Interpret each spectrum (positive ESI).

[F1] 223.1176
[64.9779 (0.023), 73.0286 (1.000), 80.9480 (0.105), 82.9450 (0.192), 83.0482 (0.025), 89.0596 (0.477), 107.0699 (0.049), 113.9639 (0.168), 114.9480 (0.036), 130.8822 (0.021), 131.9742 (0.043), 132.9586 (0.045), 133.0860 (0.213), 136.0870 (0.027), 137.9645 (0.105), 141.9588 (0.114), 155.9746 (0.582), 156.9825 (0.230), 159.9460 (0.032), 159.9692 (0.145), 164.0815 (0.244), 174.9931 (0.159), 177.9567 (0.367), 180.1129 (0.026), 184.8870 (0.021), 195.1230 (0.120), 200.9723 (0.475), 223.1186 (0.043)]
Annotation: C9H19O6+; most likely C9H18O6 as [M+H]+. No structure assigned. Much of the strong signal is not assigned to this ion. Eluted at 6.0 min.

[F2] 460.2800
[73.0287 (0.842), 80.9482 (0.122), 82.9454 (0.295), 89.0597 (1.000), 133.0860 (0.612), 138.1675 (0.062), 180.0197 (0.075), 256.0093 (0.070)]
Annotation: Low-mass fragments fit 133.0860 C6H13O3+, 89.0597 C4H9O2+, 73.0287 C3H5O2+. Commonly read as 133.0860 (polyethylene glycol unit), 89.0597 (polyethylene glycol unit), though other structures fit. Candidate ion formulas, none certain: C25H38N3O5+ (score 0.26, explains 68%). Eluted at 6.0 min.

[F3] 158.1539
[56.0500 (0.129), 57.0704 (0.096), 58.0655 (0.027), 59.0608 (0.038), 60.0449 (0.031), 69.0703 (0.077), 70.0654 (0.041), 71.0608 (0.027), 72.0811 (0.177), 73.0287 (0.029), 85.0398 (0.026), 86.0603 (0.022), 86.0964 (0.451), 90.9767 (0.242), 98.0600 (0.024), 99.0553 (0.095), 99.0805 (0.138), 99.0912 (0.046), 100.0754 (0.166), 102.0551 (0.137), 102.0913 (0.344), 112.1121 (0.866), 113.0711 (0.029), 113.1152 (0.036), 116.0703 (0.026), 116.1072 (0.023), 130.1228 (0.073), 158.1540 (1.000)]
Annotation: C9H20NO+; most likely C9H19NO as [M+H]+. No structure assigned. (p = 0.83). Eluted at 6.0 min.
Peak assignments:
56.0500 C3H6N+ loss of C6H14O
57.0704 C4H9+ loss of C5H11NO
69.0703 C5H9+ loss of C4H11NO
70.0654 C4H8N+ loss of C5H12O
72.0811 C4H10N+ loss of C5H10O
86.0964 C5H12N+ loss of C4H8O
99.0805 C6H11O+ loss of C3H9N
100.0754 C5H10NO+ loss of C4H10
102.0913 C5H12NO+ loss of C4H8
112.1121 C7H14N+ loss of C2H6O
130.1228 C7H16NO+ loss of C2H4
158.1540 C9H20NO+ precursor

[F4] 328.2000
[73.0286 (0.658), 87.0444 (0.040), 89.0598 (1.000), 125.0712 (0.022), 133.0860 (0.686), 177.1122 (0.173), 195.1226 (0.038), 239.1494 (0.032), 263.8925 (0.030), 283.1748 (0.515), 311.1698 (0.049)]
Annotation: Low-mass fragments fit 89.0598 C4H9O2+, 73.0286 C3H5O2+. Commonly read as 89.0598 (polyethylene glycol unit), though other structures fit. Eluted at 6.0 min.

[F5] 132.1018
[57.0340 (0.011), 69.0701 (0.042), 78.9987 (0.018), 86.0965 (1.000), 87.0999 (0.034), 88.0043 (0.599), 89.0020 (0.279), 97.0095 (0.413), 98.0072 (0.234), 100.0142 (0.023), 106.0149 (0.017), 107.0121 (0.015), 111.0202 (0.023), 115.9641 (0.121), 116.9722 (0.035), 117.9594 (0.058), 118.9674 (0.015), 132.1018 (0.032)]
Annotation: [M+H]+ of C6H13NO2; a weak lead is Leucine, CC(C)CC(N)C(=O)O or something close to it. Much of the strong signal is not assigned to this ion. Eluted at 6.0 min.

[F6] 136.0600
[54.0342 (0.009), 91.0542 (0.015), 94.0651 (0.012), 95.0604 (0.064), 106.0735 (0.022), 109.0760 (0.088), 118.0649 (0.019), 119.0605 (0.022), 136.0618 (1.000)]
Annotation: Ion formula probably C4H10NO4+. A better scan would help confirm this. Eluted at 6.1 min.

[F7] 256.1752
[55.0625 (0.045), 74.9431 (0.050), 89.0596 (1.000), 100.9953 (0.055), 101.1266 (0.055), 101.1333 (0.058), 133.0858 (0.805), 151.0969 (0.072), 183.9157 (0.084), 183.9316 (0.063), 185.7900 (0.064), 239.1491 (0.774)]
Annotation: [M+NH4]+ of C10H22O6, probably pentaethylene glycol, OCCOCCOCCOCCOCCO. Likely class: Organooxygen compounds. (p = 0.89). Eluted at 6.1 min.
Peak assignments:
89.0596 C4H9O2+ from *CCOCCO
101.1333 C7H17+ loss of C3H9NO6
133.0858 C6H13O3+ from *CCOCCOCCO
151.0969 C6H15O4+ from *OCCOCCOCCO
239.1491 C10H23O6+ loss of NH3
Structure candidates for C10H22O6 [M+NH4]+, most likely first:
pentaethylene glycol, OCCOCCOCCOCCOCCO (0.89)
something else (0.11)

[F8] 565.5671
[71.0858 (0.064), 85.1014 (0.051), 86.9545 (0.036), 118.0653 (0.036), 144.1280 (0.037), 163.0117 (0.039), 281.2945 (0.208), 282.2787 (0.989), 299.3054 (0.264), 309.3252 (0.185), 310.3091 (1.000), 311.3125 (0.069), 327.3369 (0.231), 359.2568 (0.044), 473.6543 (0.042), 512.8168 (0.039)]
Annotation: Likely N-[2-(hexadecanoylamino)ethyl]octadecanamide, CCCCCCCCCCCCCCCCCC(=O)NCCNC(=O)CCCCCCCCCCCCCCC or a close isomer (C36H72N2O2, [M+H]+). Likely class: Fatty Acyls. (p = 0.73). Eluted at 6.1 min.
Peak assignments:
71.0858 C5H11+
85.1014 C6H13+
281.2945 C18H37N2+
282.2787 C18H36NO+
299.3054 C18H39N2O+
309.3252 C20H41N2+
310.3091 C20H40NO+
327.3369 C20H43N2O+
Structure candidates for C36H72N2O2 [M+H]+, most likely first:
N-[2-(hexadecanoylamino)ethyl]octadecanamide, CCCCCCCCCCCCCCCCCC(=O)NCCNC(=O)CCCCCCCCCCCCCCC (0.73)
something else (0.27)

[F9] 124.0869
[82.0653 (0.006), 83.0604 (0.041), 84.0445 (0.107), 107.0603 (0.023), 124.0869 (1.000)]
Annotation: Ion formula C6H10N3+; adduct and structure open. Eluted at 6.1 min.

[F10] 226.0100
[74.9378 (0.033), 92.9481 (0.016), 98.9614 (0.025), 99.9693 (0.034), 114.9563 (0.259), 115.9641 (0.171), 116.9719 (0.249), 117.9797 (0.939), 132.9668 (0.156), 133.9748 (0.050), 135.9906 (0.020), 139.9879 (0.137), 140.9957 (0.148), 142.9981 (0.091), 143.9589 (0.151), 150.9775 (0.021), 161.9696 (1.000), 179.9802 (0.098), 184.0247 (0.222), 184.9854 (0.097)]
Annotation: Reads as inorganic or metal-containing ion. (p = 0.80). Eluted at 6.2 min.

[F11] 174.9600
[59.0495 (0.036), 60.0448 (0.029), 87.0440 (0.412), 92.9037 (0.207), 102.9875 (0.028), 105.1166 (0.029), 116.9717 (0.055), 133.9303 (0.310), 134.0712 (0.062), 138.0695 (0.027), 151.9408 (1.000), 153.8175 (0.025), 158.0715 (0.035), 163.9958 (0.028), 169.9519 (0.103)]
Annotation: Reads as inorganic or metal-containing ion. (p = 0.80). Eluted at 6.2 min.

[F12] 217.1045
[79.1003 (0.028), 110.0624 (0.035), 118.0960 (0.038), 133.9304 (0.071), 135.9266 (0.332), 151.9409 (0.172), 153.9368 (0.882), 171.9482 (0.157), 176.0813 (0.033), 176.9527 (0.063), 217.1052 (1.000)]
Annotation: Reads as inorganic or metal-containing ion. (p = 0.80). Eluted at 6.2 min.

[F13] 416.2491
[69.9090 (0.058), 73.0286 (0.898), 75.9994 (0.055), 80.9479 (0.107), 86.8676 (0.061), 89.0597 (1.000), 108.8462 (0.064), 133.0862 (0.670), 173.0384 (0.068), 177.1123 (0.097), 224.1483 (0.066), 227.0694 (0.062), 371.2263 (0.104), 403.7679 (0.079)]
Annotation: C17H38NO10+; most likely C17H34O10 as [M+NH4]+. No structure assigned. (p = 0.89). Eluted at 6.2 min.
Peak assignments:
73.0286 C3H5O2+
89.0597 C4H9O2+
133.0862 C6H13O3+
177.1123 C8H17O4+
224.1483 C9H22NO5+ loss of C8H16O5
371.2263 C16H35O9+ loss of CH3NO
Structure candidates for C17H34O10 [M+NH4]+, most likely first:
O=COCCOCCOCCOCCOCCOCCOCCOCCO (in silico) (0.21)
something else (0.79)

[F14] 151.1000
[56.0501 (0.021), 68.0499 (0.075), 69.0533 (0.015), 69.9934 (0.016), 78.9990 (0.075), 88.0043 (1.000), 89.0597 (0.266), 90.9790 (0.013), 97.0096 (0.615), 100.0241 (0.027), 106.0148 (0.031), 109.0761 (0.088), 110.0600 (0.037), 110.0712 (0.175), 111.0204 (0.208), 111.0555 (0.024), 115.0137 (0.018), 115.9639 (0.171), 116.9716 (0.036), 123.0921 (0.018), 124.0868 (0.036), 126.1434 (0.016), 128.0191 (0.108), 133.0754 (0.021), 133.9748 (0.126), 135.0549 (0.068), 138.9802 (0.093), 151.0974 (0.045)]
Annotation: Low-mass fragments fit 68.0499 C4H6N+. Eluted at 6.2 min.

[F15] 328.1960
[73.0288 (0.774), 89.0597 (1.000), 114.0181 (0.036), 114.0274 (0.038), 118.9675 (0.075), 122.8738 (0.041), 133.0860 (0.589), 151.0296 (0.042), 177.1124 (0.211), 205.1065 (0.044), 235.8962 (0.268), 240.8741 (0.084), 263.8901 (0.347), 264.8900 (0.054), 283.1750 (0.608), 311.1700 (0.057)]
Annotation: [M+NH4]+ of C13H26O8, probably O=COCCOCCOCCOCCOCCOCCO. Likely class: Carboxylic acids and derivatives. (p = 0.73). Eluted at 6.2 min.
Peak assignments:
73.0288 C3H5O2+
89.0597 C4H9O2+ from *CCOCCO
133.0860 C6H13O3+ from *CCOCCOCCO
177.1124 C8H17O4+ from *CCOCCOCCOCCO
283.1750 C12H27O7+ loss of CH3NO
311.1700 C13H27O8+ loss of NH3
Structure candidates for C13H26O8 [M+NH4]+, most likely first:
O=COCCOCCOCCOCCOCCOCCO (0.73)
something else (0.27)

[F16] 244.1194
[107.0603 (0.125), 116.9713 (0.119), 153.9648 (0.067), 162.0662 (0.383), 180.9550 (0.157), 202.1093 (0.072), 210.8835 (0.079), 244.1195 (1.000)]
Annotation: Neutral losses: C2H2O to 202.1093. Low-mass fragments fit 107.0603 C6H7N2+. Eluted at 6.3 min.

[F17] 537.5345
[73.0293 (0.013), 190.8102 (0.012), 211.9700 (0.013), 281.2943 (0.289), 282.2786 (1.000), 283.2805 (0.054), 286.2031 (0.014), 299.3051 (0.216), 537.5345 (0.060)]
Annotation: [M+H]+ of C34H68N2O2; a weak lead is N-[2-(hexadecanoylamino)ethyl]hexadecanamide, CCCCCCCCCCCCCCCC(=O)NCCNC(=O)CCCCCCCCCCCCCCC or something close to it. Likely class: Fatty Acyls. (p = 0.68). Eluted at 6.3 min.
Peak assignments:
281.2943 C18H37N2+
282.2786 C18H36NO+
299.3051 C18H39N2O+
537.5345 C34H69N2O2+ precursor
Structure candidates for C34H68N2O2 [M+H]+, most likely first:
N-[2-(hexadecanoylamino)ethyl]hexadecanamide, CCCCCCCCCCCCCCCC(=O)NCCNC(=O)CCCCCCCCCCCCCCC (0.68)
something else (0.32)

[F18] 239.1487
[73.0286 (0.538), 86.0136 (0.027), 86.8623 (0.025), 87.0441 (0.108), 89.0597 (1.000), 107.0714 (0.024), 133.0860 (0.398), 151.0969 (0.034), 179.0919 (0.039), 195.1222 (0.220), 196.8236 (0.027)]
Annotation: [M+H]+ of C10H22O6, probably pentaethylene glycol, OCCOCCOCCOCCOCCO. Likely class: Organooxygen compounds. (p = 0.88). Eluted at 6.3 min.
Peak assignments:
73.0286 C3H5O2+ loss of C7H18O4
87.0441 C4H7O2+ loss of C6H16O4
89.0597 C4H9O2+ from *CCOCCO
133.0860 C6H13O3+ from *CCOCCOCCO
195.1222 C8H19O5+ loss of C2H4O
Structure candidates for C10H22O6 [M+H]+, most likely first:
pentaethylene glycol, OCCOCCOCCOCCOCCO (0.88)
something else (0.12)

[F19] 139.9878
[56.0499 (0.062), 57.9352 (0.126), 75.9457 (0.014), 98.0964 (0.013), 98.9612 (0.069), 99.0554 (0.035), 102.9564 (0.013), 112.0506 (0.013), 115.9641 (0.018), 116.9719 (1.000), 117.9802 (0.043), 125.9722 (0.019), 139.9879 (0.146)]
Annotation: Reads as inorganic or metal-containing ion. (p = 0.80). Eluted at 6.3 min.

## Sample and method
Source given for the study: environmental samples
Mass spectrometer: Q Exactive
Preparation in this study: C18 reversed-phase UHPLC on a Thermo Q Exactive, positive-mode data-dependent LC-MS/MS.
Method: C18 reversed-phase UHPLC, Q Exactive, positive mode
Dataset: EMP 500 Metabolomics
